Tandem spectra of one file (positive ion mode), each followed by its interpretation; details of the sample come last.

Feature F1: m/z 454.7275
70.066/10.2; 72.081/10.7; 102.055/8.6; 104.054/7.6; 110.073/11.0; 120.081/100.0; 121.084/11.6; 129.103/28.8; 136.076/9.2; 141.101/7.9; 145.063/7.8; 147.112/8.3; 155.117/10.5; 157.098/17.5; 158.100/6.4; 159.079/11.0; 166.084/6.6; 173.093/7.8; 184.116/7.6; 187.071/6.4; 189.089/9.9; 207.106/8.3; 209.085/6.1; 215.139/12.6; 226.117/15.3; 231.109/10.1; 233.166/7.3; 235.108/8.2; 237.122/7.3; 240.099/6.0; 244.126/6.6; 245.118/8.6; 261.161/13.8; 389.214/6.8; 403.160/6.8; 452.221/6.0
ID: Fragments with one fitting formula: 102.055 C4H8NO2+, 72.081 C4H10N+. RT 1.8 min.

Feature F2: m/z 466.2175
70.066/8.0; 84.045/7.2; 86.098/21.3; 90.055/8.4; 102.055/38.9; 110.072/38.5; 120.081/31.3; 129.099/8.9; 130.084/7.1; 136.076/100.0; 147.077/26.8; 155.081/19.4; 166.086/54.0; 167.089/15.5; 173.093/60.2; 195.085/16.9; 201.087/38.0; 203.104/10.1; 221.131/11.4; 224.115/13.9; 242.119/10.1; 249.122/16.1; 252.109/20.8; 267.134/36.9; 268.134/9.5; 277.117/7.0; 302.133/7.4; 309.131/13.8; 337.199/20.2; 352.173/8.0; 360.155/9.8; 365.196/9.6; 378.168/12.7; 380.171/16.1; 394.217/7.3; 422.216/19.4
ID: Fragments with one fitting formula: 155.081 C7H11N2O2+, 102.055 C4H8NO2+, 90.055 C3H8NO2+, 84.045 C4H6NO+. RT 2.2 min.

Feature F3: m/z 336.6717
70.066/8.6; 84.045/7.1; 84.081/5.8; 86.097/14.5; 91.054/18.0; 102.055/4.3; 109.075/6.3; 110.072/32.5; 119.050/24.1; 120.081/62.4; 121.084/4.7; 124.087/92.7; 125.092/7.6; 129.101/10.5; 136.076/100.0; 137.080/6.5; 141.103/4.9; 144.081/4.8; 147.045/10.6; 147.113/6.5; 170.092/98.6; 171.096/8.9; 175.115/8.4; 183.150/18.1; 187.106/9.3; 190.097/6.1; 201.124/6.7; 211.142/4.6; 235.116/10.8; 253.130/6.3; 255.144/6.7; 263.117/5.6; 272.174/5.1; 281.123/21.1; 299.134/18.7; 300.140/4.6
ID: Fragments with one fitting formula: 110.072 C5H8N3+, 91.054 C7H7+, 84.081 C5H10N+. RT 2.2 min.

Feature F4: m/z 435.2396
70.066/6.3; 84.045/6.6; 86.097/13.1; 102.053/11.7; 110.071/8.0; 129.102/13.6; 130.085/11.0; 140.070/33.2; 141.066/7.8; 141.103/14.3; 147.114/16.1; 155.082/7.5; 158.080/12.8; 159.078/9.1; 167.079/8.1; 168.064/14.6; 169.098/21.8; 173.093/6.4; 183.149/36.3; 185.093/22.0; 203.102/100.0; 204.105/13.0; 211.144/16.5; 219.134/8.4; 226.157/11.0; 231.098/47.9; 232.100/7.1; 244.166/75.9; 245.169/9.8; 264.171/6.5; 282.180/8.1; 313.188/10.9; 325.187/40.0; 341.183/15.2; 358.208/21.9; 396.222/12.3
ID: Reads as magnesium adduct ion (MgC15H38N3O8Na+). RT 2.2 min.

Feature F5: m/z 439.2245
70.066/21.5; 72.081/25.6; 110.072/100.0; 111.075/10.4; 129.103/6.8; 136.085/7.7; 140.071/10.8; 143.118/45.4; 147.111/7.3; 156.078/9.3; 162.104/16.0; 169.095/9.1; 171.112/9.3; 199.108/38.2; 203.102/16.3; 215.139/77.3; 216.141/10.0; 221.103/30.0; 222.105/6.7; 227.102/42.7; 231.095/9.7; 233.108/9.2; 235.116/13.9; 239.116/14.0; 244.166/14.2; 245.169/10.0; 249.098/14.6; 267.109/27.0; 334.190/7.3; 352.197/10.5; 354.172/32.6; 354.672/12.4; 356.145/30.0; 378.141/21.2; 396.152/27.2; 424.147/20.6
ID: Fragments with one fitting formula: 143.118 C7H15N2O+, 140.071 C7H10NO2+, 72.081 C4H10N+. RT 2.3 min.

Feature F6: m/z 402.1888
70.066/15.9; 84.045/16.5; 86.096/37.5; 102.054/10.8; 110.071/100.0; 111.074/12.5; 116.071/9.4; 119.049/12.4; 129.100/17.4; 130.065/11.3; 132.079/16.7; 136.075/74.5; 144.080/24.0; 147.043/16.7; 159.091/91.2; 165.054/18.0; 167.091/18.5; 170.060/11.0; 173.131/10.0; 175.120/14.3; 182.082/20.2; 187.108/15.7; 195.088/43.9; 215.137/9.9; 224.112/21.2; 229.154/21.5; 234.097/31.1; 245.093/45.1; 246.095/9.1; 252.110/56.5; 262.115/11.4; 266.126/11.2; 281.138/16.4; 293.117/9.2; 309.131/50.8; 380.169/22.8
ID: Fragments with one fitting formula: 159.091 C10H11N2+, 144.080 C10H10N+, 130.065 C9H8N+, 110.071 C5H8N3+, 102.054 C4H8NO2+, 86.096 C5H12N+, 70.066 C4H8N+. RT 2.3 min.

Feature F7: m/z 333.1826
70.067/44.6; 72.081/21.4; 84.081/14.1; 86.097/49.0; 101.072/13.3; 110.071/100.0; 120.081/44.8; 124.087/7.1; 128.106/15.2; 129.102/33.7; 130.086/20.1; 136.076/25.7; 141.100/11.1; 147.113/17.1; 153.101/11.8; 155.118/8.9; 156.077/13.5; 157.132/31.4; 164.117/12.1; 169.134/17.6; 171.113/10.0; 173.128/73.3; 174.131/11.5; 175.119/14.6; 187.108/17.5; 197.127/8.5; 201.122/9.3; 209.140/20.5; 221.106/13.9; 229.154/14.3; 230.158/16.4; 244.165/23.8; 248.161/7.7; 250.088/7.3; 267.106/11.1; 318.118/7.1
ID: Fragments with one fitting formula: 169.134 C9H17N2O+, 155.118 C8H15N2O+, 147.113 C6H15N2O2+, 130.086 C6H12NO2+, 124.087 C6H10N3+, 110.071 C5H8N3+, 86.097 C5H12N+, 84.081 C5H10N+, 72.081 C4H10N+. RT 2.3 min.

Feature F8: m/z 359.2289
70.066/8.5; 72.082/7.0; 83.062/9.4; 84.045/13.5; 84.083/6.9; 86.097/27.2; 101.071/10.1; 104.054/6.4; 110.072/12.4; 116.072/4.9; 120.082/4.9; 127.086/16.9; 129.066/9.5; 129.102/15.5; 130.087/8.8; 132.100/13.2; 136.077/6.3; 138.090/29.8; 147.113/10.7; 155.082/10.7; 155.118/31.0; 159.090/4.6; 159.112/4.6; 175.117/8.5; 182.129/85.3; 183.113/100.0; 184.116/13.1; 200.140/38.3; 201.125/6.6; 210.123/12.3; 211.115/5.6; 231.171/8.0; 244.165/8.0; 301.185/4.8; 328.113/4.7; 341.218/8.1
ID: Tentatively Gln-Val-Leu, CC(C)CC(NC(=O)C(NC(=O)C(N)CCC(N)=O)C(C)C)C(=O)O or a related isomer (C16H30N4O5, [M+H]+). RT 2.3 min.
Candidates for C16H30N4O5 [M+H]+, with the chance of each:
Gln-Val-Leu, CC(C)CC(NC(=O)C(NC(=O)C(N)CCC(N)=O)C(C)C)C(=O)O 0.37
Gln-Val-Ile, CCC(C)C(NC(=O)C(NC(=O)C(N)CCC(N)=O)C(C)C)C(=O)O 0.11
other 0.52
Assigned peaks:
341.218 C16H29N4O4+ loss of H2O
244.165 C11H22N3O3+ loss of C5H9NO2
231.171 C11H23N2O3+ loss of C5H8N2O2
210.123 C10H16N3O2+ loss of C6H15NO3
200.140 C9H18N3O2+ loss of C7H13NO3
183.113 C9H15N2O2+ loss of C7H16N2O3
182.129 C9H16N3O+ loss of C7H15NO4
159.112 C7H15N2O2+
155.118 C8H15N2O+
155.082 C7H11N2O2+
147.113 C6H15N2O2+
138.090 C6H10N4+•
130.087 C6H12NO2+
129.066 C5H9N2O2+
127.086 C6H11N2O+
101.071 C4H9N2O+
86.097 C5H12N+
84.045 C4H6NO+
70.066 C4H8N+

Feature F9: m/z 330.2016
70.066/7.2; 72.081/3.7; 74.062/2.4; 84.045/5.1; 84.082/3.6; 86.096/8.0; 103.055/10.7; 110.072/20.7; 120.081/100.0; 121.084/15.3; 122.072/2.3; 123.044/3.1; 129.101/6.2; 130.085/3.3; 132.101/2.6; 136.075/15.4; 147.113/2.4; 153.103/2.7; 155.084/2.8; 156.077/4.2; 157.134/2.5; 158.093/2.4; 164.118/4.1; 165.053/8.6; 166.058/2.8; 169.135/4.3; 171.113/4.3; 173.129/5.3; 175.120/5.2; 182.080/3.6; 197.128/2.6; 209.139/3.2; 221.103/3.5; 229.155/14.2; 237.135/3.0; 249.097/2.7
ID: Ion formula probably C15H28N3O5+. RT 2.4 min.
Assigned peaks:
229.155 C11H21N2O3+ loss of C4H7NO2
173.129 C8H17N2O2+ loss of C7H11NO3
171.113 C8H15N2O2+ loss of C7H13NO3
169.135 C9H17N2O+ loss of C6H11NO4
164.118 C9H14N3+ loss of C6H14O5
156.077 C6H10N3O2+ loss of C9H18O3
110.072 C5H8N3+
103.055 C8H7+
86.096 C5H12N+
84.045 C4H6NO+
70.066 C4H8N+

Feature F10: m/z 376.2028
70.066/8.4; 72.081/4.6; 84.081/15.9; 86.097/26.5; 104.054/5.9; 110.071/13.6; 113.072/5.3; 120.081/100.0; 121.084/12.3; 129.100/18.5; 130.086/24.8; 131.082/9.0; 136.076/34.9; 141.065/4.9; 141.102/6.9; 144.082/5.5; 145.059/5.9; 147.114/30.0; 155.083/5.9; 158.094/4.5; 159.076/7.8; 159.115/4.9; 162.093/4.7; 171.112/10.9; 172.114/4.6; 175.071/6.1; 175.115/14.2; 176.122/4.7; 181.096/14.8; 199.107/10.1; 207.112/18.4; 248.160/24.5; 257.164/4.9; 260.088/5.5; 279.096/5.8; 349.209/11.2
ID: Fragments with one fitting formula: 159.076 C6H11N2O3+, 141.102 C7H13N2O+, 130.086 C6H12NO2+, 110.071 C5H8N3+, 84.081 C5H10N+. RT 2.4 min.

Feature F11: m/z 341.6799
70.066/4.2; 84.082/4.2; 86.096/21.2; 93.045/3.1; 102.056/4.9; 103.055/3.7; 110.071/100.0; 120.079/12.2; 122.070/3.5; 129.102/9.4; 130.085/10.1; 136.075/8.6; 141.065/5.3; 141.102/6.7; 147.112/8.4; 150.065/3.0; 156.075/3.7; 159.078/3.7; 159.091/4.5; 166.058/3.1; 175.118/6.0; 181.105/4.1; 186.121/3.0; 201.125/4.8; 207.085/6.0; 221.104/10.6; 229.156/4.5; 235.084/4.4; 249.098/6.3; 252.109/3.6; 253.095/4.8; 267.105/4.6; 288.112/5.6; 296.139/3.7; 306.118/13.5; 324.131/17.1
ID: Fragments with one fitting formula: 141.102 C7H13N2O+, 110.071 C5H8N3+, 86.096 C5H12N+. RT 2.4 min.

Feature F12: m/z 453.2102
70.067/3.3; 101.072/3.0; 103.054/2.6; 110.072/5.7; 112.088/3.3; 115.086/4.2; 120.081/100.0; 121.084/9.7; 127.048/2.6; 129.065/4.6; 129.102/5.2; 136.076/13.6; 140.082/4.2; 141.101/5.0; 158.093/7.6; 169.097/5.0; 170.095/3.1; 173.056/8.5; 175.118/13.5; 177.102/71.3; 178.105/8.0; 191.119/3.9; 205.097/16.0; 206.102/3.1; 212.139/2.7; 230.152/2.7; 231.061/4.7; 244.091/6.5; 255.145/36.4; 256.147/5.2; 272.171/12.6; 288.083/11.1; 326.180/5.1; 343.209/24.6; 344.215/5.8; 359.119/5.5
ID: Formula candidates: C19H29N6O7+ (score 0.15, explains 91%). Fragments with one fitting formula: 173.056 C6H9N2O4+. RT 2.4 min.

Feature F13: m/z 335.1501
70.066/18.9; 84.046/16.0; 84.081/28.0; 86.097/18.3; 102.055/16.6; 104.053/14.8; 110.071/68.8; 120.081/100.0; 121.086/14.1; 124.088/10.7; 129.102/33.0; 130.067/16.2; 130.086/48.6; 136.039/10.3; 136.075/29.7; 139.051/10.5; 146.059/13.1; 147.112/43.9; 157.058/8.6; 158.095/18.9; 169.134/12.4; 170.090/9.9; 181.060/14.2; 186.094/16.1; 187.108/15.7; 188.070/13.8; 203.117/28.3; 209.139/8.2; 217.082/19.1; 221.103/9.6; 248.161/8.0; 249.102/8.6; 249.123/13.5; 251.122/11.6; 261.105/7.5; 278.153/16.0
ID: Fragments with one fitting formula: 169.134 C9H17N2O+, 110.071 C5H8N3+, 102.055 C4H8NO2+, 86.097 C5H12N+, 84.081 C5H10N+. RT 2.4 min.

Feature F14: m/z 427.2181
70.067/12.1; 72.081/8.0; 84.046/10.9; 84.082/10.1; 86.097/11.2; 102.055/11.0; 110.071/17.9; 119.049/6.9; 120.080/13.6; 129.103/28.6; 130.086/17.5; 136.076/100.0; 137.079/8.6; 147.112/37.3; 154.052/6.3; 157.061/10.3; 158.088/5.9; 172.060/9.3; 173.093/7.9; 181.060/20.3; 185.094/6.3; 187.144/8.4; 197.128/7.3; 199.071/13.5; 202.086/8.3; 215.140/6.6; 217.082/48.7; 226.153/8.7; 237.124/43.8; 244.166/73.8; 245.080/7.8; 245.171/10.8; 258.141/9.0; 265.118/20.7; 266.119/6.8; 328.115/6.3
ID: Fragments with one fitting formula: 157.061 C6H9N2O3+, 147.112 C6H15N2O2+, 110.071 C5H8N3+, 102.055 C4H8NO2+, 72.081 C4H10N+. RT 2.4 min.

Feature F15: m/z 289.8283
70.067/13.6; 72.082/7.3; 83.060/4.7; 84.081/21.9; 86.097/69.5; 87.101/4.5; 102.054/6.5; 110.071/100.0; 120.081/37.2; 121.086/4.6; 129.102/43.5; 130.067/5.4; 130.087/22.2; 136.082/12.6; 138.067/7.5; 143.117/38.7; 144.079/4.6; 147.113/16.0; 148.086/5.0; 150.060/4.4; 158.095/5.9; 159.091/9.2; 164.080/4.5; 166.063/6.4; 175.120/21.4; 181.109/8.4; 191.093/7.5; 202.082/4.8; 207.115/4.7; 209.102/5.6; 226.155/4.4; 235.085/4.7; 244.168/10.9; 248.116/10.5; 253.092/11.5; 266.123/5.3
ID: Fragments with one fitting formula: 86.097 C5H12N+, 84.081 C5H10N+. RT 2.4 min.

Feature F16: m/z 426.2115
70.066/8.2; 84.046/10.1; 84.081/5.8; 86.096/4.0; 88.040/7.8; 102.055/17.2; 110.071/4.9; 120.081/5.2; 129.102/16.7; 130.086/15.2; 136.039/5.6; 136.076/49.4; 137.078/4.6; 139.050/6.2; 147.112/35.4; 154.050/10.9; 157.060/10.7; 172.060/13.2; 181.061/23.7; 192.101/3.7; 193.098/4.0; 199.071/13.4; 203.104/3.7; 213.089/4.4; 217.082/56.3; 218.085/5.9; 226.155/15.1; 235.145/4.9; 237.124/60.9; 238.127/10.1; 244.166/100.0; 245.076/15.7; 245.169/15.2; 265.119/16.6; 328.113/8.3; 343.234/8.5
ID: Fragments with one fitting formula: 154.050 C7H8NO3+, 147.112 C6H15N2O2+, 139.050 C6H7N2O2+, 102.055 C4H8NO2+, 84.081 C5H10N+. RT 2.5 min.

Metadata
Sample origin: Mus musculus
Instrument: impact
Method: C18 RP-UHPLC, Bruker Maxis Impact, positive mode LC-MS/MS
Tags: GNPS, Metabolomics, mus musculus
Repository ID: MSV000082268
